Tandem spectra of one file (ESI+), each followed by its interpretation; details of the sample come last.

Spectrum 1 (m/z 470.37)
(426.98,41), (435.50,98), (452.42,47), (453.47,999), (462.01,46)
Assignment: Tentative composition C24H48N5O4+. This spectrum alone may not be enough to confirm it. Elutes at 1390 s. CE 35.

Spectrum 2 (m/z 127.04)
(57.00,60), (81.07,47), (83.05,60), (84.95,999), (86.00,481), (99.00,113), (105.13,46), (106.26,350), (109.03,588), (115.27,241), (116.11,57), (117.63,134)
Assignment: Tentative composition C6H7O3+. This spectrum alone may not be enough to confirm it. Elutes at 1381 s. CE 35.

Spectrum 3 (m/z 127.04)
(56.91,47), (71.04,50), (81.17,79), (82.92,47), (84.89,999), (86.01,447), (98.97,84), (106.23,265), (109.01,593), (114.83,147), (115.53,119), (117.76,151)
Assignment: Tentative composition C6H7O3+. This spectrum alone may not be enough to confirm it. Elutes at 1360 s. CE 35.

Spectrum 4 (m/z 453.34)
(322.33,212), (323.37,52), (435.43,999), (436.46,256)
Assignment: Tentative composition C24H45N4O4+. This spectrum alone may not be enough to confirm it. Elutes at 1383 s. CE 35.

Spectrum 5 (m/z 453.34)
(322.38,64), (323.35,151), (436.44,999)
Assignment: Tentative composition C24H45N4O4+. This spectrum alone may not be enough to confirm it. Elutes at 1396 s. CE 35.

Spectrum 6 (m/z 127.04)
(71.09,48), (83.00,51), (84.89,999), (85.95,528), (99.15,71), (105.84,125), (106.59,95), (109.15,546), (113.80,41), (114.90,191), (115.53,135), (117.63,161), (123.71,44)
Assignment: Tentative composition C6H7O3+. This spectrum alone may not be enough to confirm it. Elutes at 1379 s. CE 35.

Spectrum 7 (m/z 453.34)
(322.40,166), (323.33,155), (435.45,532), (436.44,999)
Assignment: Tentative composition C24H45N4O4+. This spectrum alone may not be enough to confirm it. Elutes at 1386 s. CE 35.

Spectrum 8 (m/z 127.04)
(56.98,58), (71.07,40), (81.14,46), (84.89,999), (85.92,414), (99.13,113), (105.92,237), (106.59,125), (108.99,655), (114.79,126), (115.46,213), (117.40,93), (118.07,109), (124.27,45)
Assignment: Tentative composition C6H7O3+. This spectrum alone may not be enough to confirm it. Elutes at 1371 s. CE 35.

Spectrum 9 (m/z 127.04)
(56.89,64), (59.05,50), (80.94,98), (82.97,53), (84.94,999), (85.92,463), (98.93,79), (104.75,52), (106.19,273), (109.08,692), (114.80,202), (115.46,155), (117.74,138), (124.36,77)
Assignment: Tentative composition C6H7O3+. This spectrum alone may not be enough to confirm it. Elutes at 1367 s. CE 35.

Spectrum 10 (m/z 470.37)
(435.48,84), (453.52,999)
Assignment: Tentative composition C24H48N5O4+. This spectrum alone may not be enough to confirm it. Elutes at 1388 s. CE 35.

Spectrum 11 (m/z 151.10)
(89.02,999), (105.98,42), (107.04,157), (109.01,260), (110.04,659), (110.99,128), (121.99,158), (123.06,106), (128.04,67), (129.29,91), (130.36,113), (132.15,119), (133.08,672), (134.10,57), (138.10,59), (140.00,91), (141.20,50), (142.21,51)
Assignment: Tentative composition C6H15O4+. This spectrum alone may not be enough to confirm it. Elutes at 1378 s. CE 35.

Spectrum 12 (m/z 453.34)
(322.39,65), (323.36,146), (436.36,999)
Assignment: Tentative composition C24H45N4O4+. This spectrum alone may not be enough to confirm it. Elutes at 1394 s. CE 35.

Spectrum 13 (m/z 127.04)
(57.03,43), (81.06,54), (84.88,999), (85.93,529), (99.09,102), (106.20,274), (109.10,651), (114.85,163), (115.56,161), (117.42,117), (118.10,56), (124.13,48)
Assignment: Tentative composition C6H7O3+. This spectrum alone may not be enough to confirm it. Elutes at 1364 s. CE 35.

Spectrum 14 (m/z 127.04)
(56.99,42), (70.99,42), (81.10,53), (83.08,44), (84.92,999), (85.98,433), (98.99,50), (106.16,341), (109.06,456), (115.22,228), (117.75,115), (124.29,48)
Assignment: Tentative composition C6H7O3+. This spectrum alone may not be enough to confirm it. Elutes at 1376 s. CE 35.

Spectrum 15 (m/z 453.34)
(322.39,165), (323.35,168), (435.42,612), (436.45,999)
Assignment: Tentative composition C24H45N4O4+. This spectrum alone may not be enough to confirm it. Elutes at 1392 s. CE 35.

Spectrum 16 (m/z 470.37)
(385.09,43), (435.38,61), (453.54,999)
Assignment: Tentative composition C24H48N5O4+. This spectrum alone may not be enough to confirm it. Elutes at 1392 s. CE 35.

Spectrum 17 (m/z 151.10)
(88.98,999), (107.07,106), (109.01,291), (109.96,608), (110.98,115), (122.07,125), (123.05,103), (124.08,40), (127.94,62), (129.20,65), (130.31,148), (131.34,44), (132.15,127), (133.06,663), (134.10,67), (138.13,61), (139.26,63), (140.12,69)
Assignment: Tentative composition C6H15O4+. This spectrum alone may not be enough to confirm it. Elutes at 1373 s. CE 35.

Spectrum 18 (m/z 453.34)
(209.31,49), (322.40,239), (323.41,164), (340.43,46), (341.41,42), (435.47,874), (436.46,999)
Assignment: Tentative composition C24H45N4O4+. This spectrum alone may not be enough to confirm it. Elutes at 1390 s. CE 35.

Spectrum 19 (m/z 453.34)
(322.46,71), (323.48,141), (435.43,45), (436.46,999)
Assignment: Tentative composition C24H45N4O4+. This spectrum alone may not be enough to confirm it. Elutes at 1388 s. CE 35.

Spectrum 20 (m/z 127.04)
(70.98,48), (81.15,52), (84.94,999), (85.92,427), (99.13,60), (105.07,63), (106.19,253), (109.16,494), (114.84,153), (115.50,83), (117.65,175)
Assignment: Tentative composition C6H7O3+. This spectrum alone may not be enough to confirm it. Elutes at 1361 s. CE 35.

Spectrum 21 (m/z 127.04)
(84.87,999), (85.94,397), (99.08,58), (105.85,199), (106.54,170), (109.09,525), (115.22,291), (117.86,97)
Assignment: Tentative composition C6H7O3+. This spectrum alone may not be enough to confirm it. Elutes at 1369 s. CE 35.

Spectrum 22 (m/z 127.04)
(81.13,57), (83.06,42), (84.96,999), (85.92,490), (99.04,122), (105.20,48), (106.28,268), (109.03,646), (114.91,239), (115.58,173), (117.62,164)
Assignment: Tentative composition C6H7O3+. This spectrum alone may not be enough to confirm it. Elutes at 1374 s. CE 35.

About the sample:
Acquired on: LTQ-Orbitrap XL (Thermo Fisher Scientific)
Sample metadata: blank injection
Data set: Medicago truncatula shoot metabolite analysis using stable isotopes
